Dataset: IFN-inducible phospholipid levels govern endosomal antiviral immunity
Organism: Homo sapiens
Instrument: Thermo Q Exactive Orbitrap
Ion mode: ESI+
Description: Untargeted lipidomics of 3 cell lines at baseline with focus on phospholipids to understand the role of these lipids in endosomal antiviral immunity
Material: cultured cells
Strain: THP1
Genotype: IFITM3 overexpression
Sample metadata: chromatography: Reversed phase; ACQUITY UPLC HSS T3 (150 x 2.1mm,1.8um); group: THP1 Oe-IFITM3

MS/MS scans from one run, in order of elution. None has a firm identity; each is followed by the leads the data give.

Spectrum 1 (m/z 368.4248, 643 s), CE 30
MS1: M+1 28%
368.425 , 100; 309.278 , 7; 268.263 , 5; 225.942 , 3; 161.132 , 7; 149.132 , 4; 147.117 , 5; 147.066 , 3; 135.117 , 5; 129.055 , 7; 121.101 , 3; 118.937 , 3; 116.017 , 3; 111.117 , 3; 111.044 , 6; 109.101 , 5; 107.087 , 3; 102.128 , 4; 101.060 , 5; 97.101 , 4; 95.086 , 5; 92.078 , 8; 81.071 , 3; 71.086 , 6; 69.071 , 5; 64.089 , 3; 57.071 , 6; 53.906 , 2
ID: Tentative composition C25H54N+. This spectrum alone may not be enough to confirm it.

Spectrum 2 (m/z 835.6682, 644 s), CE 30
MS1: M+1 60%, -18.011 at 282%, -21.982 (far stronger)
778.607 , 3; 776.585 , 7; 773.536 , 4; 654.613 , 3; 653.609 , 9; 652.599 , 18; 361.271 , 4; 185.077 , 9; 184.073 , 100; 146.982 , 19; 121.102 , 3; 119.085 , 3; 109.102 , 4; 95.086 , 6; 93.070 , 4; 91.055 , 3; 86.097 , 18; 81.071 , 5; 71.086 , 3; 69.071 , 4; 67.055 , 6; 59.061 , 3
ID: Tentative composition C47H93N2NaO6P+.

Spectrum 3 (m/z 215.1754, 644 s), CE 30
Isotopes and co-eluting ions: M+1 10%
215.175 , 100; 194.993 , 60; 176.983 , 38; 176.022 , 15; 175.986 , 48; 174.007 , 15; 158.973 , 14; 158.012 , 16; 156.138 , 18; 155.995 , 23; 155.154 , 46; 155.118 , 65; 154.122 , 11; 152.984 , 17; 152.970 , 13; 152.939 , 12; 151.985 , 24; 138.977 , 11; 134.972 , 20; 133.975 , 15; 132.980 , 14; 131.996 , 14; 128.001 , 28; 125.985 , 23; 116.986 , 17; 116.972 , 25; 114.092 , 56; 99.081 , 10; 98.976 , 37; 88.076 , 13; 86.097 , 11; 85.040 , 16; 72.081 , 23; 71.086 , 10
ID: Ion formula C11H23N2O2+; adduct and structure open. A better scan would help confirm this. Some main peaks are unassigned, so the spectrum may be mixed.

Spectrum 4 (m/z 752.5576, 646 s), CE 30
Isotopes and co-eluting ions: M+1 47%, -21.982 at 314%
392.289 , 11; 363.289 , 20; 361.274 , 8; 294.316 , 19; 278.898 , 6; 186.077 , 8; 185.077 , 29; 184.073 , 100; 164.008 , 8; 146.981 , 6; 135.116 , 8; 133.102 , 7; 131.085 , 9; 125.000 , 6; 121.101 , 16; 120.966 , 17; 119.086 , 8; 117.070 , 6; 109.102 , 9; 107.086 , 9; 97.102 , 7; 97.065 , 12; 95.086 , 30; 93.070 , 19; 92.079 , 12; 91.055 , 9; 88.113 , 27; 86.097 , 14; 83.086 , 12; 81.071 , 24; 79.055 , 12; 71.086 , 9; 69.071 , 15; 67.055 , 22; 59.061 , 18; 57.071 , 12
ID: Tentative composition C43H79NO7P+.

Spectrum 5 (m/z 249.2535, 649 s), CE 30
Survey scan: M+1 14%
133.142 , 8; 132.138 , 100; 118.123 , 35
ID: Fragments with one fitting formula: 132.138 C7H18NO+, 118.123 C6H16NO+.

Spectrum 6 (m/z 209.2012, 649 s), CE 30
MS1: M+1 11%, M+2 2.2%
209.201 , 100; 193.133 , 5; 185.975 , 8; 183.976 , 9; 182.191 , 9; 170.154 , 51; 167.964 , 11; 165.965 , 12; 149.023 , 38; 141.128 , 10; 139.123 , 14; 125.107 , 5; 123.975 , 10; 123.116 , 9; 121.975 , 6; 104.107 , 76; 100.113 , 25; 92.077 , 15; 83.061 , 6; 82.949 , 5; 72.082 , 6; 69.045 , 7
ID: Tentative composition C13H25N2+. This spectrum alone may not be enough to confirm it. Some main peaks are unassigned, so the spectrum may be mixed.

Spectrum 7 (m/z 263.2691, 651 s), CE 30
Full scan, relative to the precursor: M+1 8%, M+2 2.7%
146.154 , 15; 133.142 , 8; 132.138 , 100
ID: Ion C14H35N2O2+, likely [2M+H]+ of C7H17NO; structure open. Class: Organonitrogen compounds. Another ion of the same compound would help confirm this.

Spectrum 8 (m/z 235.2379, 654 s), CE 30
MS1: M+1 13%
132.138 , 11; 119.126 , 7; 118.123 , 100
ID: Tentative composition C12H31N2O2+. This spectrum alone may not be enough to confirm it.

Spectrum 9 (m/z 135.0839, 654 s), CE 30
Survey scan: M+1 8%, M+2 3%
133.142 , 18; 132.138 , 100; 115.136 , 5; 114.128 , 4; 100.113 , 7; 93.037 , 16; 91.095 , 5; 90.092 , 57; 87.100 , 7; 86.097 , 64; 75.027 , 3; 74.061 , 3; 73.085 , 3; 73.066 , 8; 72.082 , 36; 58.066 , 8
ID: Losses from the precursor: C3H6 to 93.037. Fragments with one fitting formula: 73.066 C4H9O+, 72.082 C4H10N+, 58.066 C3H8N+.

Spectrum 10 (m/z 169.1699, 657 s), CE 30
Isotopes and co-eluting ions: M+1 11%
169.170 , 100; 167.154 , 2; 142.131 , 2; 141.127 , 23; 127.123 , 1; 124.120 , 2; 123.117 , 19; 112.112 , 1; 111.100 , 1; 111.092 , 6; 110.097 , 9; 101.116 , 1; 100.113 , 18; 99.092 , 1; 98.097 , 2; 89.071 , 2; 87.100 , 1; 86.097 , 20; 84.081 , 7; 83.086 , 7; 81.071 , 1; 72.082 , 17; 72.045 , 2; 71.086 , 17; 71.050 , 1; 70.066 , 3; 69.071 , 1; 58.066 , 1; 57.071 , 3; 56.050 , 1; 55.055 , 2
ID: Tentative composition C10H21N2+.

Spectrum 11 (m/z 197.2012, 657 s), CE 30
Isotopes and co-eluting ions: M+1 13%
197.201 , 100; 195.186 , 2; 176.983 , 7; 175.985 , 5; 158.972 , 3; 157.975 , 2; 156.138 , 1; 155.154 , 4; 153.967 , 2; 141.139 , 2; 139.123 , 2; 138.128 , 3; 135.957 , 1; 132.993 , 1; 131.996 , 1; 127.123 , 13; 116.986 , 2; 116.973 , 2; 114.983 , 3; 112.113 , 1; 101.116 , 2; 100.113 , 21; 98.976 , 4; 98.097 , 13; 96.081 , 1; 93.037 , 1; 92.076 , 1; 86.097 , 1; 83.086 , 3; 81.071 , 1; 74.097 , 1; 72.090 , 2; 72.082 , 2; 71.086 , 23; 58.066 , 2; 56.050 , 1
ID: Ion C12H25N2+, likely [M+H]+ of C12H24N2; structure open.

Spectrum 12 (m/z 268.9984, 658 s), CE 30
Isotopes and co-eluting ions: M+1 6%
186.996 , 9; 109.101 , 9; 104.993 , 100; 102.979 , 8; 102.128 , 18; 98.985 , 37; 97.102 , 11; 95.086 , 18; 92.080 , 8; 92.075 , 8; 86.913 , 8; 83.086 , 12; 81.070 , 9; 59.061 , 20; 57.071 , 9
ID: Probably not a sample metabolite as such: salt cluster ion, C6H9O6Na4+.

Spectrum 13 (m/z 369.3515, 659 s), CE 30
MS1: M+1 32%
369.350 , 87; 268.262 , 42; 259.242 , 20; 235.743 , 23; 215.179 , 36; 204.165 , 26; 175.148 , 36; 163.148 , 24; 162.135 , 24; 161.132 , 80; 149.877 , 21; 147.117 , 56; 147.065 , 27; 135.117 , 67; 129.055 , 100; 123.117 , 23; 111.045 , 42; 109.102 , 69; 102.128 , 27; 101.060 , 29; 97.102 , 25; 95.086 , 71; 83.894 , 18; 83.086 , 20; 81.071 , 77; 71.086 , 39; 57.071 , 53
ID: Assigned ions: 161.132 C12H17+, 147.117 C11H15+, 135.117 C10H15+, 109.102 C8H13+, 95.086 C7H11+, 81.071 C6H9+. Ion formula C27H45+; adduct and structure open. Class: Steroids and steroid derivatives. May be an in-source fragment.

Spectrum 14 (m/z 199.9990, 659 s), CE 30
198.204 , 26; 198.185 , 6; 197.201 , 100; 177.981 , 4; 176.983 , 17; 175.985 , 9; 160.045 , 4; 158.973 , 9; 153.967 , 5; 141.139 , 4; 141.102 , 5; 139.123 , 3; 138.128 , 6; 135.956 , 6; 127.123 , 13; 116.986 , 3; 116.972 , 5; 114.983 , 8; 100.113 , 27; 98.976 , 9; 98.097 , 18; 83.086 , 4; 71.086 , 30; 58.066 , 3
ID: Unknown. The spectrum may be mixed.

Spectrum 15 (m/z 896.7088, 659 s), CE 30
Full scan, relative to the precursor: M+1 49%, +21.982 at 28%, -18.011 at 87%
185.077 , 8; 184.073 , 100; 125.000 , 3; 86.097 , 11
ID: Fragments: 184.073 C5H15NO4P+, 86.097 C5H12N+. Likely the lipid PC 44:3 (C52H98NO8P, [M+H]+).

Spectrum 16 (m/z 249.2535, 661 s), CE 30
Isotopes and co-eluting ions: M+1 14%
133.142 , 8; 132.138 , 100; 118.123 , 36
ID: Fragments with one fitting formula: 132.138 C7H18NO+, 118.123 C6H16NO+.
